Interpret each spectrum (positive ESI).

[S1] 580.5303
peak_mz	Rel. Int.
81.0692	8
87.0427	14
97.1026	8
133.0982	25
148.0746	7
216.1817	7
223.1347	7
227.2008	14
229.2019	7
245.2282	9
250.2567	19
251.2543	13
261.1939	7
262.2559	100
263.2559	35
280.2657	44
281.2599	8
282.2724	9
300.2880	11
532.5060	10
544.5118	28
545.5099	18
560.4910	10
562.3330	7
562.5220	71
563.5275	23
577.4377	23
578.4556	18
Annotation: Tentative composition C36H70NO4+. This scan alone may not settle the call. Some main peaks are unassigned, so the spectrum may be mixed. tR 9.8 min.

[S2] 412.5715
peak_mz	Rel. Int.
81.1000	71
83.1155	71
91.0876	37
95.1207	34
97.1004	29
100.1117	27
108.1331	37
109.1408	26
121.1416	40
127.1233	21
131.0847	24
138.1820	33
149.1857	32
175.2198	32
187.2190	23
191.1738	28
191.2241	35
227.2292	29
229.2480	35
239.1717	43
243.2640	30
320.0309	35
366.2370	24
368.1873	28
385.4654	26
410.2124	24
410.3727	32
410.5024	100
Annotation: Low-mass fragments fit 131.0847 C10H11+, 127.1233 C7H15N2+, 100.1117 C6H14N+, 97.1004 C7H13+. Formula: undetermined. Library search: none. tR 9.6 min.

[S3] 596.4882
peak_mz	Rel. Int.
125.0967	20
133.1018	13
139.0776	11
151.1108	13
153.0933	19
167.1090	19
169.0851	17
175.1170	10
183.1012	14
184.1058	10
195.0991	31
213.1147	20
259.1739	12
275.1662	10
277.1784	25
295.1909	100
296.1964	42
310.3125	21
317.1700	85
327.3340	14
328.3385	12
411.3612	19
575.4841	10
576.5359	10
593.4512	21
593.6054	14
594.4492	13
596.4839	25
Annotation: Low-mass fragments fit 133.1018 C10H13+, 125.0967 C8H13O+. Formula: undetermined. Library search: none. tR 9.1 min.

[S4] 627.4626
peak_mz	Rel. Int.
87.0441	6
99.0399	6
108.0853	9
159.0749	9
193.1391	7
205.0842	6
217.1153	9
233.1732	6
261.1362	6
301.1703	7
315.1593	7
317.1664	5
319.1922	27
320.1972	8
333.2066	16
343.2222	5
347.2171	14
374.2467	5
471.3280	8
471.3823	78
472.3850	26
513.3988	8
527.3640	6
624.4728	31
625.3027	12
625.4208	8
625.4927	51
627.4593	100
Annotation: Low-mass fragments fit 87.0441 C4H7O2+. Formula: undetermined. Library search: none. tR 9.8 min.

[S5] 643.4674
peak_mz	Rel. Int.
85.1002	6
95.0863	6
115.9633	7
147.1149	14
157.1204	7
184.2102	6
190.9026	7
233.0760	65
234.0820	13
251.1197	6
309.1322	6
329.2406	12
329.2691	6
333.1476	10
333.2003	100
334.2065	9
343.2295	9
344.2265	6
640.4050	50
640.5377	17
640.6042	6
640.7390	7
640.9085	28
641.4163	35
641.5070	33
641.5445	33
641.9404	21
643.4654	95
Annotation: Low-mass fragments fit 95.0863 C7H11+, 85.1002 C6H13+. Formula: undetermined. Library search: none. tR 10.9 min.

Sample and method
Species: Homo sapiens
Acquired on: maXis
Sample metadata: material: feces
Project: Danone fermentation study
Keywords: fecal, fermentation, fermented foods
